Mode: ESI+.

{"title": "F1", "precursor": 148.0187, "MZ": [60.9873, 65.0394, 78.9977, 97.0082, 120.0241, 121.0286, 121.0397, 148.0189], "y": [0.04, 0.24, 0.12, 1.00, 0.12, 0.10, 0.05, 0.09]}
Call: The ion is C11H2N+. Possibly formed in the source. Retention time: 564 s.

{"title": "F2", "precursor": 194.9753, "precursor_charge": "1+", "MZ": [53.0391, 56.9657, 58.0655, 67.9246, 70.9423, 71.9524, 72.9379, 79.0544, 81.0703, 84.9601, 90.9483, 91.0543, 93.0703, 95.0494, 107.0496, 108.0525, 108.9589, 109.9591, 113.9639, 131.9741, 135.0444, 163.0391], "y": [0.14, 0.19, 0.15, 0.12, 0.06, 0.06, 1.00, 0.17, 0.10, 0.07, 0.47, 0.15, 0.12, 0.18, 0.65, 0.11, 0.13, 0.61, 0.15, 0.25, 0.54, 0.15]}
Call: No confident match or formula. Retention time: 555 s.

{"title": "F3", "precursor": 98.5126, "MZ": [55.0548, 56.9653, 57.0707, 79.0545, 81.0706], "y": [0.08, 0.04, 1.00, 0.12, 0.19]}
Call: No confident match or formula. Retention time: 535 s.

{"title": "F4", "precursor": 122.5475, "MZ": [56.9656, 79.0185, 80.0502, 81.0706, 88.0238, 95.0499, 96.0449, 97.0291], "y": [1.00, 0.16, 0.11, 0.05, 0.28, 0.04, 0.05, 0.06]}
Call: No annotation. Retention time: 558 s.

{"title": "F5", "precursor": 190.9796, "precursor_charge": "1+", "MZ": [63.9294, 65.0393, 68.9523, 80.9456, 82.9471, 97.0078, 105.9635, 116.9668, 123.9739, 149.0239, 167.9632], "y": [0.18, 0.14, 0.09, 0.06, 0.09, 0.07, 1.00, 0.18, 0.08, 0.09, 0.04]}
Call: Probably not a sample metabolite as such: calcium adduct ion, CaC3H7N2O3S+. Retention time: 542 s.

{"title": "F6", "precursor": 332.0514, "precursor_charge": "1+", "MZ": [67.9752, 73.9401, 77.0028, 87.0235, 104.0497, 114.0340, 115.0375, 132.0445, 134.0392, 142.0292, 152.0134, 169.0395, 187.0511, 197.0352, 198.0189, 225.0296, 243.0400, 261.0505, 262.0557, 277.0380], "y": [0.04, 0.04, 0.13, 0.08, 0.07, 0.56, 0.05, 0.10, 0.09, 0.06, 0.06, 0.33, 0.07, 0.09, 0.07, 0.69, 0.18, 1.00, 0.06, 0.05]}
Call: Formula candidates: C14H10N3O7+ (score 0.82, explains 77%). The first would be C14H9N3O7 as [M+H]+. Assuming C14H10N3O7+: fragments: 261.0505 C12H9N2O5+, 243.0400 C12H7N2O4+, 187.0511 C10H7N2O2+, 132.0445 C8H6NO+, 104.0497 C7H6N+. Retention time: 561 s.

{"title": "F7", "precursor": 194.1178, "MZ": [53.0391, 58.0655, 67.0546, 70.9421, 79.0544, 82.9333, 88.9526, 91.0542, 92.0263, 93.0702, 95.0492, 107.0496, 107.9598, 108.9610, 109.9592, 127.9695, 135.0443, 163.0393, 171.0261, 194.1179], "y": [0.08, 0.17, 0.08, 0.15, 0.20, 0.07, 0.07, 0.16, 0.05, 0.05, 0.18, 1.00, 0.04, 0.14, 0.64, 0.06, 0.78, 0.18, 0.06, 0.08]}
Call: Ion C11H16NO2+, likely [M+H]+ of C11H15NO2; structure open. Retention time: 532 s.
Peak assignments: 194.1179 = C11H16NO2+ (precursor) | 135.0443 = C8H7O2+ (C3H9N lost) | 107.0496 = C7H7O+ (C4H9NO lost) | 95.0492 = C6H7O+ (C5H9NO lost) | 93.0702 = C7H9+ | 91.0542 = C7H7+ | 79.0544 = C6H7+ | 67.0546 = C5H7+ | 58.0655 = C3H8N+ | 53.0391 = C4H5+

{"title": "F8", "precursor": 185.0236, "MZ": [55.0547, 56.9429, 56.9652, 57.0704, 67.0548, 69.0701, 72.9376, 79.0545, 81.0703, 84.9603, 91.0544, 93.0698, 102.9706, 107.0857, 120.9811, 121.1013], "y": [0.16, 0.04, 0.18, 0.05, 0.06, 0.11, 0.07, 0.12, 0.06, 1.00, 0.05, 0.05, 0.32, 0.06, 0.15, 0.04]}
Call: Not annotated. Retention time: 532 s.

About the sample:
Instrument: Thermo-Fisher Q-Orbitrap MS/MS
Preparation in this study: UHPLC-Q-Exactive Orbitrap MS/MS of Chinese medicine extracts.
Project: B metadata-massive datasets upload-2021-11-1
Accession: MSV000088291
